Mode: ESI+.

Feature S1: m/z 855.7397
62.0389/3%
77.9797/4%
141.0479/3%
182.9391/3%
252.2683/12%
264.2684/100% = C18H34N+
265.2721/19%
282.2785/8%
310.1527/4%
323.2747/5% = C24H35+
431.1602/4%
616.5718/4%
624.3743/4%
683.0378/4%
713.6442/4%
What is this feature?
A weak lead: HexCer 44:2;O2, C50H95NO8, [M+NH4]+. Confidence 0.53. RT 491 s.

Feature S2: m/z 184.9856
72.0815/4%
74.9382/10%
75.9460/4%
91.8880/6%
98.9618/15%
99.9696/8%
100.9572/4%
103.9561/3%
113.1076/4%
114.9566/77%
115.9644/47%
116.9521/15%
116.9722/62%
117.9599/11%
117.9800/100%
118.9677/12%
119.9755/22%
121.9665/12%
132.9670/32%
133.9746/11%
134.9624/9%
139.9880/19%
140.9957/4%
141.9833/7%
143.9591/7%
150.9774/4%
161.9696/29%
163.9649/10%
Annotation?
Likely inorganic or metal-containing ion. This scan alone may not settle the call. Confidence 0.78. RT 492 s.

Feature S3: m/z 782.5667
55.0550/4% = C4H7+
57.0707/9% = C4H9+
60.0816/3%
67.0550/4% = C5H7+
69.0706/7% = C5H9+
71.0737/4%
71.0862/6% = C5H11+
81.0705/7% = C6H9+
83.0861/7% = C6H11+
85.1017/4% = C6H13+
86.0970/57% = C5H12N+
87.1004/2%
95.0860/11% = C7H11+
97.1017/4%
109.1014/5% = C8H13+
121.1014/4%
125.0001/5%
135.1169/2%
146.9818/100% = C2H5NaO4P+
184.0734/78%
185.0769/3%
What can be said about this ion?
Likely formula C42H82NO8P ([M+Na]+, ion C42H82NNaO8P+). Class: Glycerophospholipids. Confidence 0.75. RT 493 s.

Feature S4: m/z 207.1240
59.0612/5% = C2H7N2+
73.0655/13% = C4H9O+
83.0610/11% = C4H7N2+
107.0608/28% = C6H7N2+
115.9644/68%
116.9722/4%
117.9598/21%
124.0872/31% = C6H10N3+ loss of C4H5NO
125.0711/17% = C6H9N2O+ loss of C4H6N2
125.0902/6%
133.9748/13%
135.9703/5%
148.0869/30% = C8H10N3+ loss of C2H5NO
149.0598/5%
149.0711/14% = C8H9N2O+ loss of C2H6N2
150.1029/8% = C8H12N3+ loss of C2H3NO
165.1135/100% = C8H13N4+ loss of C2H2O
165.9913/7%
166.0975/52% = C8H12N3O+ loss of C2H3N
166.1168/13%
167.0818/36%
167.1013/5%
184.0022/5%
189.1139/7% = C10H13N4+ loss of H2O
190.0975/62% = C10H12N3O+ loss of NH3
191.0936/5% = C9H11N4O+ loss of CH4
193.8667/5%
207.1243/47% = C10H15N4O+ precursor
Best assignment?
Ion formula probably C10H15N4O+. Confidence 0.63. RT 494 s.

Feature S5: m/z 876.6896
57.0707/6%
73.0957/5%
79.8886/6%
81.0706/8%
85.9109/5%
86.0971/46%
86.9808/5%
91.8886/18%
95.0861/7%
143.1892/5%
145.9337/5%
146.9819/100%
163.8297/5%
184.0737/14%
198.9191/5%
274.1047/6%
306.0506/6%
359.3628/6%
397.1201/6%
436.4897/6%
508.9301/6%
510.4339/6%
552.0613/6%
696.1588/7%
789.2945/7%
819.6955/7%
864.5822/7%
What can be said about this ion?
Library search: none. No confident formula. Low-mass fragments fit 95.0861 C7H11+, 86.0971 C5H12N+, 81.0706 C6H9+. RT 494 s.

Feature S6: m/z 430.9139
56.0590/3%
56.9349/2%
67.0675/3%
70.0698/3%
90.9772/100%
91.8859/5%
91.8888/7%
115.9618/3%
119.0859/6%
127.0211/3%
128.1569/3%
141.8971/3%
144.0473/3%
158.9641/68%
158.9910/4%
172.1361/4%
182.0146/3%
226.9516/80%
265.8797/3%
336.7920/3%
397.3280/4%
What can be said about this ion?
Reads as salt cluster ion (C6H6O12Na7+). Confidence 0.84. RT 495 s.

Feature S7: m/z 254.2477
55.0551/12% = C4H7+
57.0707/12% = C4H9+
58.0659/1%
58.0740/1%
60.0452/24% = C2H6NO+
67.0549/1%
69.0706/29% = C5H9+
70.0739/1%
71.0862/6% = C5H11+
72.0815/2% = C4H10N+
81.0705/1%
83.0861/25% = C6H11+
84.0895/2%
85.1018/5% = C6H13+
86.0970/1%
95.0860/1%
97.1017/15% = C7H13+
98.1050/1%
100.1124/1%
109.1015/1%
111.1172/10% = C8H15+
112.1204/1%
125.1328/6% = C9H17+
139.1483/2% = C10H19+
195.2107/2% = C14H27+ loss of C2H5NO
212.2373/35% = C14H30N+ loss of C2H2O
213.2407/6%
254.2478/100% = C16H32NO+ precursor
What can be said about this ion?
Likely formula C16H31NO ([M+H]+, ion C16H32NO+). Confidence 0.82. RT 495 s.

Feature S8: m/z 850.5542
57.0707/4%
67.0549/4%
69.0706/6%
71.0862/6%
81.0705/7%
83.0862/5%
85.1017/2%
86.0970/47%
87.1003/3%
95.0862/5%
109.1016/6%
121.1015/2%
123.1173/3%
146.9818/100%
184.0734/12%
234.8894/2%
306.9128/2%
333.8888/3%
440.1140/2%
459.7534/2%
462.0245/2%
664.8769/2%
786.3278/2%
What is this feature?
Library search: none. No confident formula. Low-mass fragments fit 109.1016 C8H13+, 95.0862 C7H11+, 86.0970 C5H12N+, 83.0862 C6H11+, 81.0705 C6H9+, 71.0862 C5H11+, 69.0706 C5H9+. RT 496 s.

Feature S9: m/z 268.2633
55.0551/12% = C4H7+
57.0707/11% = C4H9+
60.0452/25% = C2H6NO+
69.0706/29% = C5H9+
71.0862/9% = C5H11+
72.0814/3% = C4H10N+
81.0705/2% = C6H9+
83.0861/28% = C6H11+
85.1018/4% = C6H13+
91.8868/2%
91.8894/2%
97.1017/14% = C7H13+
98.1052/2%
111.1171/15% = C8H15+
118.9979/2%
125.1326/4% = C9H17+
131.9511/3%
154.9669/3%
172.9775/7%
209.2260/2%
226.2530/32% = C15H32N+ loss of C2H2O
227.2560/7%
243.1868/2%
268.2634/100% = C17H34NO+ precursor
Best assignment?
Ion formula probably C17H34NO+. Confidence 0.88. RT 497 s.

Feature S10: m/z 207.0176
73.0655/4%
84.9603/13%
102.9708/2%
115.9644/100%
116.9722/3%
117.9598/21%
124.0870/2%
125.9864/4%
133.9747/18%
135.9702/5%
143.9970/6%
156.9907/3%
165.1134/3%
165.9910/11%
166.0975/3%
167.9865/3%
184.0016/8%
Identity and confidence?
Likely inorganic or metal-containing ion. Confidence 0.80. RT 497 s.

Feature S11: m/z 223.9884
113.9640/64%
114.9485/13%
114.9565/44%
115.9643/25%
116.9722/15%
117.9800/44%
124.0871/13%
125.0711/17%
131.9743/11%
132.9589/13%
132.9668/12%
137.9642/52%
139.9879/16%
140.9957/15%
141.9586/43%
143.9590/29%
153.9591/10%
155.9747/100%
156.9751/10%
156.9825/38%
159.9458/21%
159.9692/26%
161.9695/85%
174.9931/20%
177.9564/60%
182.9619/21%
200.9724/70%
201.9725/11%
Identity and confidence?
Likely inorganic or metal-containing ion. Confidence 0.80. RT 497 s.

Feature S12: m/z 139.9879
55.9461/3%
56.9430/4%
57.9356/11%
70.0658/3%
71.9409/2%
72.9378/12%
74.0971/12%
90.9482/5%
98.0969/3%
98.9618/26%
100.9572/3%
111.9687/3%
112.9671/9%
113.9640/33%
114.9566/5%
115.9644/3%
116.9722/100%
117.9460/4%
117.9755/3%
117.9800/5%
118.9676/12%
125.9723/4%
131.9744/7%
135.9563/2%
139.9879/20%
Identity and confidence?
Likely inorganic or metal-containing ion. Confidence 0.80. RT 498 s.

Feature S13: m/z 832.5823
57.0707/5% = C4H9+
60.0816/2%
67.0550/4%
71.0737/3%
71.0862/3%
79.0549/3%
81.0705/4% = C6H9+
86.0970/49% = C5H12N+
87.1004/3%
91.8889/3%
93.0704/2%
95.0860/4% = C7H11+
125.0000/6%
146.9818/49% = C2H5NaO4P+
163.0155/2%
184.0734/100%
Which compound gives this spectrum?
Ion formula probably C46H84NNaO8P+. Class: Glycerophospholipids. Confidence 0.81. RT 498 s.

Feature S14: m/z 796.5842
55.0551/28% = C4H7+
57.0707/74% = C4H9+
67.0550/68% = C5H7+
69.0706/43% = C5H9+
71.0862/79% = C5H11+
79.0549/47% = C6H7+
81.0705/90% = C6H9+
83.0861/34% = C6H11+
85.1017/58% = C6H13+
86.0970/68% = C5H12N+
91.0547/74% = C7H7+
91.8860/14%
93.0704/43% = C7H9+
95.0861/89% = C7H11+
97.1017/35% = C7H13+
105.0702/50% = C8H9+
107.0861/21% = C8H11+
109.1016/42% = C8H13+
117.0700/15% = C9H9+
119.0858/37% = C9H11+
121.1015/15% = C9H13+
123.1172/20% = C9H15+
131.0859/27% = C10H11+
133.1015/30% = C10H13+
146.9820/39%
162.9561/28%
184.0734/100% = C5H15NO4P+
655.5656/19% = C43H75O4+
Identity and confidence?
The ion is C45H83NO8P+. Class: Glycerophospholipids. This scan alone may not settle the call. Confidence 0.95. RT 498 s.

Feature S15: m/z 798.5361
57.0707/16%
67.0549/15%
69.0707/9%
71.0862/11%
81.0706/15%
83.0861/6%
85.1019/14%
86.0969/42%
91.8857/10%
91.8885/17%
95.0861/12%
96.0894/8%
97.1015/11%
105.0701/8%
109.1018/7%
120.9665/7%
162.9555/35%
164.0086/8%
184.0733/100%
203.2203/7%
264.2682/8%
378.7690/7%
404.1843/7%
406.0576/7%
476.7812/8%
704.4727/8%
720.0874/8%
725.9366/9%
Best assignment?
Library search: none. No confident formula. Low-mass fragments fit 109.1018 C8H13+, 105.0701 C8H9+, 97.1015 C7H13+, 95.0861 C7H11+, 86.0969 C5H12N+, 85.1019 C6H13+, 83.0861 C6H11+, 81.0706 C6H9+, 71.0862 C5H11+, 69.0707 C5H9+, 67.0549 C5H7+. RT 499 s.

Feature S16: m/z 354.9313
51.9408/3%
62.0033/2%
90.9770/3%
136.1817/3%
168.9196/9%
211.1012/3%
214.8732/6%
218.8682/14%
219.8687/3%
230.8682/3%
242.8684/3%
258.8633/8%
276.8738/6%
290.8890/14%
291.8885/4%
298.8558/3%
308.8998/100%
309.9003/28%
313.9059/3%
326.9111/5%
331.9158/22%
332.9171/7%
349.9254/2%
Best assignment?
Likely inorganic or metal-containing ion. Confidence 0.80. RT 499 s.

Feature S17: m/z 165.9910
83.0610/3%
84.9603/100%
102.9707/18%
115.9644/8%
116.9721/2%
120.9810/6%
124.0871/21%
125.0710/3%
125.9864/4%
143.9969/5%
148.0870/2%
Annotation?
Likely inorganic or metal-containing ion. This scan alone may not settle the call. Confidence 0.78. RT 500 s.

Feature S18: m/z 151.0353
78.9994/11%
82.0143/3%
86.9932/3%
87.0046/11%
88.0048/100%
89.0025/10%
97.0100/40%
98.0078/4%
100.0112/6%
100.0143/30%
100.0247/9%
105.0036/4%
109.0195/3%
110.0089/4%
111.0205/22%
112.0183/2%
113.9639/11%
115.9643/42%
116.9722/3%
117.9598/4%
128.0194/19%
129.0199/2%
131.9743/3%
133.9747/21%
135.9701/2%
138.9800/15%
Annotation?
Reads as magnesium adduct ion (MgC5H7N2O2+). This scan alone may not settle the call. Confidence 0.77. RT 500 s.

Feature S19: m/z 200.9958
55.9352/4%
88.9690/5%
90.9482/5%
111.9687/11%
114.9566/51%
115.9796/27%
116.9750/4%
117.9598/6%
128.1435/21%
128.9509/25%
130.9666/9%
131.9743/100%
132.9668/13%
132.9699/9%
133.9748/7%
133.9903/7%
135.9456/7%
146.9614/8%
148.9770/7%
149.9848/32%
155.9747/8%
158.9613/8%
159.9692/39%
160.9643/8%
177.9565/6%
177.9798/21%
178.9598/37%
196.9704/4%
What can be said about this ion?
Likely inorganic or metal-containing ion. Confidence 0.80. RT 500 s.

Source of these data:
MS platform: Q Exactive
Study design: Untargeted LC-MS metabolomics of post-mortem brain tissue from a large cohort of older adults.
Run type: blank
Dataset: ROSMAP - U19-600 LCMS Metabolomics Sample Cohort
